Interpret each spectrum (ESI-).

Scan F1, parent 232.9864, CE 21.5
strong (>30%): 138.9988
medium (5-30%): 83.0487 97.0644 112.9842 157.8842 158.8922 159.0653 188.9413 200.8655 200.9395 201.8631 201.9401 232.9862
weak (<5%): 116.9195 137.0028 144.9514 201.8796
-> Likely inorganic or metal-containing ion. The spectrum may be mixed. Elutes at 1725 s.

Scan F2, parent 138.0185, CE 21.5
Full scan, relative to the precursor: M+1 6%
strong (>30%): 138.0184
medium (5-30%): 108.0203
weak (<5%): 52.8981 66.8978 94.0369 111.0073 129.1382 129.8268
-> Likely inorganic or metal-containing ion. This scan alone may not settle the call. Elutes at 1727 s.

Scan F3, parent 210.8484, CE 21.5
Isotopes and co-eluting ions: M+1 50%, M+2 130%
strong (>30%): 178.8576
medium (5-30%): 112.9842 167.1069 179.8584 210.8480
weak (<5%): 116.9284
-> Likely inorganic or metal-containing ion. Elutes at 1728 s.

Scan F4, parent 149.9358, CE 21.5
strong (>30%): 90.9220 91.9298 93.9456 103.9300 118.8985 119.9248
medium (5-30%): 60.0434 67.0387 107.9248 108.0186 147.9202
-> Likely inorganic or metal-containing ion. Elutes at 1728 s.

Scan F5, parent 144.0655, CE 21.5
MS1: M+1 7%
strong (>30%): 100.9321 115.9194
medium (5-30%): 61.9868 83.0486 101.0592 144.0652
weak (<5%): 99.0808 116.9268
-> Likely inorganic or metal-containing ion. Elutes at 1728 s.

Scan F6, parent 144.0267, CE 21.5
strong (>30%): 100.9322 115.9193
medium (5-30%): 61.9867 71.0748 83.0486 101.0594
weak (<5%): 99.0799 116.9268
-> Likely inorganic or metal-containing ion. The spectrum may be mixed. Elutes at 1728 s.

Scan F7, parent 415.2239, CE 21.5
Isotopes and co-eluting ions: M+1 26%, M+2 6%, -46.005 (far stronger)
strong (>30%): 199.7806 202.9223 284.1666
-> Tentative composition C23H31N2O5-. Elutes at 1730 s.

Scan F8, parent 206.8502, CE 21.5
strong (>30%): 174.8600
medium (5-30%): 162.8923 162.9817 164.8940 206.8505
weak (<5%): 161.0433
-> Likely inorganic or metal-containing ion. The spectrum may be mixed. Elutes at 1730 s.

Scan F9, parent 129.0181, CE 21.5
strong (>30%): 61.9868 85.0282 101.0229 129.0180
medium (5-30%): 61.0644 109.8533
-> Precursor loses CO to 101.0229, CO2 to 85.0282. Formula: undetermined. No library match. The spectrum may be mixed. Elutes at 1731 s.

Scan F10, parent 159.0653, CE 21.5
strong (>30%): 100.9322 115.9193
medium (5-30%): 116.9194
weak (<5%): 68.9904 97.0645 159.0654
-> Likely inorganic or metal-containing ion. The spectrum may be mixed. Elutes at 1731 s.

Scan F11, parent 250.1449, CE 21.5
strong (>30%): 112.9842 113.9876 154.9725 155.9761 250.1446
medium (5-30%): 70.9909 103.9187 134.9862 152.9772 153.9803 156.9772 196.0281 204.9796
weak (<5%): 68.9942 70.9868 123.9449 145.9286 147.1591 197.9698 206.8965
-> Likely inorganic or metal-containing ion. The spectrum may be mixed. Elutes at 1731 s.

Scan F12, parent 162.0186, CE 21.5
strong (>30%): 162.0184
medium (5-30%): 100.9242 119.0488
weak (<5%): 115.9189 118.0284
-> Likely inorganic or metal-containing ion. This scan alone may not settle the call. Elutes at 1731 s.

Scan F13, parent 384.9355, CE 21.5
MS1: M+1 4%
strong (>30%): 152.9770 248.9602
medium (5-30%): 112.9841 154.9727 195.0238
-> Likely inorganic or metal-containing ion. Elutes at 1732 s.

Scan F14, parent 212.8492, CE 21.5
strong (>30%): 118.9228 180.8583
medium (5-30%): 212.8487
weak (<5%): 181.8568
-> Likely inorganic or metal-containing ion. The spectrum may be mixed. Elutes at 1732 s.

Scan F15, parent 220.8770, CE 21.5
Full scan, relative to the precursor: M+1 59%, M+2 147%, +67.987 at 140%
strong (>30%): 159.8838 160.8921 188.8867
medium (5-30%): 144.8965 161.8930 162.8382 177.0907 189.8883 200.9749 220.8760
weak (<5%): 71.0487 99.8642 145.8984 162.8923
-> Likely inorganic or metal-containing ion. Elutes at 1732 s.

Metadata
Organism or sample type: Solanum lycopersicum
MS platform: Thermo Q Exactive Plus Orbitrap
Study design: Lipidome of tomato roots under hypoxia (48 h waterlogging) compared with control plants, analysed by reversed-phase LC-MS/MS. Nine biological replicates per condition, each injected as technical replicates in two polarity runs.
Run details: method: C30 reversed phase, negative mode; extract: isopropanol/chloroform/methanol lipid extraction; strain: Moneymaker; material: roots; treatment: hypoxia (48 h waterlogging)
Dataset: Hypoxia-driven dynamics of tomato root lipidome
